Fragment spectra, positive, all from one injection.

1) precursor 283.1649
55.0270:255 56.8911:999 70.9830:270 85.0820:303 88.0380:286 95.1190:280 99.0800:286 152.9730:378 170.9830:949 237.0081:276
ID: Tentative composition C14H23N2O4+. A better scan would help confirm this. Some main peaks are unassigned, so the spectrum may be mixed. Eluted at 1562 s.

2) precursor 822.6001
86.0620:55 104.1441:11 124.9290:22 163.0280:14 184.0970:999[C9H14NO3+] 185.0721:208 186.0670:146 187.0940:21 641.5170:11 765.3721:22
ID: Tentative composition C47H85NO8P+. Confidence 0.55. Eluted at 1556 s.

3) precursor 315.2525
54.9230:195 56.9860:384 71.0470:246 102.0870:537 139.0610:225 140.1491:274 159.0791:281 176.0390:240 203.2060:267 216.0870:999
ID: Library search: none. No confident formula. Eluted at 1559 s.

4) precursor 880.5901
184.0910:404 184.9251:85 305.8871:457 306.3751:75 307.0790:109[C8H20O10P+] 478.3611:96 603.5490:999[C43H71O+] 603.9940:313 697.5591:165[C41H77O8+] 791.5600:78[C39H84O13P+ (loss of C6H3N)]
ID: A weak lead: PI 36:2, C45H83O13P, [M+NH4]+. Confidence 0.57. Eluted at 1559 s.

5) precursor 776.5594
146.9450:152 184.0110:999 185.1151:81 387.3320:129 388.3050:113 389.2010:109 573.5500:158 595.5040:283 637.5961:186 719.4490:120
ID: Tentative composition C45H79NO7P+. A better scan would help confirm this. Some main peaks are unassigned, so the spectrum may be mixed. Eluted at 1562 s.

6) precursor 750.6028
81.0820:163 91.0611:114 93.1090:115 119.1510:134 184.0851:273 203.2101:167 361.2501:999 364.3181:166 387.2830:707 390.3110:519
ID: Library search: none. No confident formula. Eluted at 1560 s.

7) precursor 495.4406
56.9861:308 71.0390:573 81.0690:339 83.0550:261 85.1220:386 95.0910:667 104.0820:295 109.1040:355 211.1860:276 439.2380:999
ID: Tentative composition C31H59O4+. Eluted at 1561 s.

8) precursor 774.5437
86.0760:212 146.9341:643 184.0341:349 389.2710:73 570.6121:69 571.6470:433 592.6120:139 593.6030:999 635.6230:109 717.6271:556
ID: Tentative composition C45H77NO7P+. Some main peaks are unassigned, so the spectrum may be mixed. Eluted at 1556 s.

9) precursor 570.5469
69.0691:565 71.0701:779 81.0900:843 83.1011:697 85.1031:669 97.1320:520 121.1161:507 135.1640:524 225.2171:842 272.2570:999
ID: Tentative composition C35H72NO4+. Eluted at 1559 s.

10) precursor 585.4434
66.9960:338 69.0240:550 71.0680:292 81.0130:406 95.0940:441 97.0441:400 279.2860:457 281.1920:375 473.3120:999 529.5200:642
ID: The ion is C37H62O3P+. A better scan would help confirm this. Some main peaks are unassigned, so the spectrum may be mixed. Eluted at 1561 s.

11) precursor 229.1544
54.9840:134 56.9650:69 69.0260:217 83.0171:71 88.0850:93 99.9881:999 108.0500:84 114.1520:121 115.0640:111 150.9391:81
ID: Tentative composition C11H21N2O3+. A better scan would help confirm this. Some main peaks are unassigned, so the spectrum may be mixed. Eluted at 1561 s.

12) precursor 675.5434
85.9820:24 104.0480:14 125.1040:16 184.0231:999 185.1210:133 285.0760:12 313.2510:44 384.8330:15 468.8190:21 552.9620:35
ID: Tentative composition C37H76N2O6P+. Eluted at 1561 s.

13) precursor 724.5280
66.9660:73 81.0441:95 91.0431:86 95.1261:109 119.1531:109 129.0480:80 203.2211:165 266.3231:165 361.2891:999[C27H37+] 364.3321:513
ID: Tentative composition C41H75NO7P+. A better scan would help confirm this. Confidence 0.72. Eluted at 1557 s.

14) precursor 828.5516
86.0971:230[C5H12N+] 146.9591:141 184.0370:983[C4H11NO5P+] 185.0490:116 624.5380:87 645.4510:70[C42H61O5+] 646.5261:999 769.4271:45 770.5610:428[C47H79O6P+•] 771.1251:48
ID: Tentative composition C48H79NO8P+. A better scan would help confirm this. Confidence 0.59. Eluted at 1557 s.

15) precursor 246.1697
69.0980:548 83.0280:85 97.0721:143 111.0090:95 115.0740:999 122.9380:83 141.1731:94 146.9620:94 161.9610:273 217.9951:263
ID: Tentative composition C12H24NO4+. Eluted at 1562 s.

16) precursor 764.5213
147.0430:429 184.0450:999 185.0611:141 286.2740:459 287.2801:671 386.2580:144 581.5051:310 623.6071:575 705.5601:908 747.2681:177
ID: Tentative composition C43H75NO8P+. A better scan would help confirm this. Eluted at 1563 s.

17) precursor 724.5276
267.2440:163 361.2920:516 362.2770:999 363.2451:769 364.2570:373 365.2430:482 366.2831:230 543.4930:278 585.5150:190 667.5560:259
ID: Tentative composition C41H75NO7P+. Eluted at 1559 s.

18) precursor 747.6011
86.0971:42[C5H12N+] 147.0520:18 184.0860:999 185.0421:335 186.0390:218 187.0591:33 286.2630:53 287.3221:85 623.6050:32 704.6120:23
ID: A weak lead: SM 36:1;O3, C41H83N2O7P, [M+H]+. A better scan would help confirm this. Confidence 0.69. Eluted at 1560 s.

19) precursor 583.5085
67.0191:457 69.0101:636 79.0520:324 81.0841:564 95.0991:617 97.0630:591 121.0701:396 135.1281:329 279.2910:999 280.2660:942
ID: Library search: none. No confident formula. Eluted at 1562 s.

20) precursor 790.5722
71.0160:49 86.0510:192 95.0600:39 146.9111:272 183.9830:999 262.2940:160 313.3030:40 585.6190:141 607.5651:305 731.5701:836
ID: Tentative composition C44H82NNaO7P+. A better scan would help confirm this. Some main peaks are unassigned, so the spectrum may be mixed. Eluted at 1564 s.

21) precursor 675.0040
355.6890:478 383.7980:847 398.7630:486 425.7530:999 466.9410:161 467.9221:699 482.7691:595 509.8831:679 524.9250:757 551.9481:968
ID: Reads as inorganic or metal-containing ion. Confidence 0.65. Eluted at 1562 s.

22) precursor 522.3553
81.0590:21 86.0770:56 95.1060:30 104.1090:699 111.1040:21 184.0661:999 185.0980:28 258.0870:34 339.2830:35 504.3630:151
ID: Tentative composition C26H53NO7P+. Eluted at 1561 s.

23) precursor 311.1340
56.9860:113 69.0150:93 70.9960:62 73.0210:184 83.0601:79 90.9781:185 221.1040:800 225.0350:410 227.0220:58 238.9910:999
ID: Reads as siloxane background ion. A better scan would help confirm this. Confidence 0.93. Eluted at 1560 s.

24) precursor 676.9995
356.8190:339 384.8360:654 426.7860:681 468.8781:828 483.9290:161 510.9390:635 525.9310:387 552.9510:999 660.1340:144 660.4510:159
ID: Reads as inorganic or metal-containing ion. Confidence 0.65. Eluted at 1559 s.

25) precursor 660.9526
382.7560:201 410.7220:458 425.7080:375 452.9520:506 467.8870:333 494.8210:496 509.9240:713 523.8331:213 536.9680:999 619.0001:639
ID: Reads as inorganic or metal-containing ion. Confidence 0.65. Eluted at 1560 s.

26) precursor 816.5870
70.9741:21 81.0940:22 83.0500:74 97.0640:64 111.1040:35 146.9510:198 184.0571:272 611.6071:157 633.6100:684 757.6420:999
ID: The ion is C46H84NNaO7P+. A better scan would help confirm this. Eluted at 1556 s.

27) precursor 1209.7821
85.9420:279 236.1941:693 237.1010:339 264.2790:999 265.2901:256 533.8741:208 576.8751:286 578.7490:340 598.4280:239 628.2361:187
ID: Tentative composition C61H113N2O21+. A better scan would help confirm this. Some main peaks are unassigned, so the spectrum may be mixed. Eluted at 1561 s.

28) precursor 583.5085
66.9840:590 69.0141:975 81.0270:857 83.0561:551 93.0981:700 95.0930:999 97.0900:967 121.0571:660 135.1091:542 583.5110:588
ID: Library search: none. No confident formula. Eluted at 1560 s.

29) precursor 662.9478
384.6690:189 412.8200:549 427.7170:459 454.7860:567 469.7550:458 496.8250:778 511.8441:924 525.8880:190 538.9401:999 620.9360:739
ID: Reads as inorganic or metal-containing ion. Confidence 0.65. Eluted at 1561 s.

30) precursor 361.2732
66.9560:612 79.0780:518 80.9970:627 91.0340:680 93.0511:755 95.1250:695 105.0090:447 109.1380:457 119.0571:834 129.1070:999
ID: Tentative composition C23H37O3+. A better scan would help confirm this. Some main peaks are unassigned, so the spectrum may be mixed. Eluted at 1563 s.

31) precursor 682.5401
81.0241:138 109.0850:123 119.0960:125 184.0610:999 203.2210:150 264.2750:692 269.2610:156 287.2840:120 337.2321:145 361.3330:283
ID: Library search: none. No confident formula. Eluted at 1563 s.

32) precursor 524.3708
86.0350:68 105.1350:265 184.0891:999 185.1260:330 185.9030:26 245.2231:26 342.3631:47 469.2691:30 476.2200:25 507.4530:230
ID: The ion is C26H55NO7P+. Class: Glycerophospholipids. A better scan would help confirm this. Confidence 0.98. Eluted at 1562 s.

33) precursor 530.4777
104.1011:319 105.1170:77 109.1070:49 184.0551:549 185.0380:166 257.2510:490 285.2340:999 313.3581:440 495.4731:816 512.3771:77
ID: The ion is C31H64NO5+. A better scan would help confirm this. Some main peaks are unassigned, so the spectrum may be mixed. Eluted at 1556 s.

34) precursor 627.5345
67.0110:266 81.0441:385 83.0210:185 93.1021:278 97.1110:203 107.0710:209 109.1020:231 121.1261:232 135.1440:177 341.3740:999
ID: Tentative composition C41H71O4+. A better scan would help confirm this. Eluted at 1559 s.

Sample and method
Organism or sample type: Homo sapiens
MS platform: Orbitrap Eclipse
Study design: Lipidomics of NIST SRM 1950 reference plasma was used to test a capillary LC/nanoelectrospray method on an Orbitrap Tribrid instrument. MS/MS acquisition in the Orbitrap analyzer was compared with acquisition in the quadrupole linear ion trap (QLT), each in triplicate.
Preparation in this study: NIST SRM 1950 plasma lipid extract, capillary nanoLC, nanoelectrospray, Orbitrap Eclipse; data-dependent MS/MS acquired in Orbitrap or linear ion trap.
This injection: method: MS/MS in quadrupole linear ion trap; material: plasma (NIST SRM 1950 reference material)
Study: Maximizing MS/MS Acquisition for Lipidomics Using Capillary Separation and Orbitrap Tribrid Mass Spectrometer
